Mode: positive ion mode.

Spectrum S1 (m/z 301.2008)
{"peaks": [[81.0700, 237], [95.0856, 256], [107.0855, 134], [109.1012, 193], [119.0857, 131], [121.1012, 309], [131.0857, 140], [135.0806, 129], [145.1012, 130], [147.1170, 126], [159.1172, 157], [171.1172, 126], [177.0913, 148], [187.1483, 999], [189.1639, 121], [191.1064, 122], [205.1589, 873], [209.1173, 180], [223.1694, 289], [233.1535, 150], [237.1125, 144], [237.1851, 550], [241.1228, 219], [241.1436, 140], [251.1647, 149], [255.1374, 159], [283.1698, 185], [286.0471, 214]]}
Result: C16H29O5+; most likely C16H28O5 as [M+H]+. No structure assigned. Retention 17.8 min.
Peak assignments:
251.1647: C15H23O3+ (CH6O2 lost)
241.1436: C13H21O4+ (C3H8O lost)
237.1851: C15H25O2+ (CH2O2 + H2O lost)
233.1535: C15H21O2+ (CH8O3 lost)
223.1694: C14H23O2+ (C2H6O3 lost)
205.1589: C14H21O+ (C2H8O4 lost)
189.1639: C14H21+
187.1483: C14H19+
171.1172: C13H15+
159.1172: C12H15+
147.1170: C11H15+
145.1012: C11H13+
135.0806: C9H11O+
131.0857: C10H11+
121.1012: C9H13+
119.0857: C9H11+
109.1012: C8H13+
107.0855: C8H11+
95.0856: C7H11+
81.0700: C6H9+

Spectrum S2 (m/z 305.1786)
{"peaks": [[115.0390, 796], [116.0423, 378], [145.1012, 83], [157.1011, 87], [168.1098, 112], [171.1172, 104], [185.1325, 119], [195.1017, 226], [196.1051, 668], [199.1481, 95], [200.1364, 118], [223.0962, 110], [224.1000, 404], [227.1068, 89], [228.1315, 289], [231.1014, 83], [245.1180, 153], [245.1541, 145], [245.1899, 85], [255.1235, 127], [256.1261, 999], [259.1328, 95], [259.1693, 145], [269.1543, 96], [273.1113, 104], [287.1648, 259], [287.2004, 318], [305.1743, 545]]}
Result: Ion formula probably C14H26NO6+. What was isolated is the M+1 isotope of that ion. Retention 17.8 min.

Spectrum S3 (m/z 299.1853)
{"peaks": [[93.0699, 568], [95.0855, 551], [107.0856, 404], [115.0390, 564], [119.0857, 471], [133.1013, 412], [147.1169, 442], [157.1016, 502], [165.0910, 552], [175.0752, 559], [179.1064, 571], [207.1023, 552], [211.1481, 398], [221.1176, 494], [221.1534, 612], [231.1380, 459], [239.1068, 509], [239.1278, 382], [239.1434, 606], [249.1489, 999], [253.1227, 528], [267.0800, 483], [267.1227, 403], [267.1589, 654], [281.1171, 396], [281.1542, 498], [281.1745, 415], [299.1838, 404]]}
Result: C16H27O5+; most likely C16H26O5 as [M+H]+. No structure assigned. Retention 17.9 min.
Peak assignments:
299.1838: C16H27O5+ (precursor)
281.1745: C16H25O4+ (H2O lost)
267.1589: C15H23O4+ (CH4O lost)
249.1489: C15H21O3+ (CH6O2 lost)
239.1278: C13H19O4+ (C3H8O lost)
231.1380: C15H19O2+ (CH8O3 lost)
221.1534: C14H21O2+ (C2H6O3 lost)
221.1176: C13H17O3+ (C3H10O2 lost)
179.1064: C11H15O2+
165.0910: C10H13O2+
157.1016: C12H13+
147.1169: C11H15+
133.1013: C10H13+
119.0857: C9H11+
115.0390: C5H7O3+
107.0856: C8H11+
95.0855: C7H11+
93.0699: C7H9+

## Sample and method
Listed for the study as a whole: Synechococcus, environmental samples
MS platform: Q Exactive HF
Preparation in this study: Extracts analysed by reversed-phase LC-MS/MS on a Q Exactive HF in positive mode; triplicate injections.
Sample: method: positive mode LC-MS/MS, Q Exactive HF
Project: DOM Interlab-LCMS 2021 - Lab24
MassIVE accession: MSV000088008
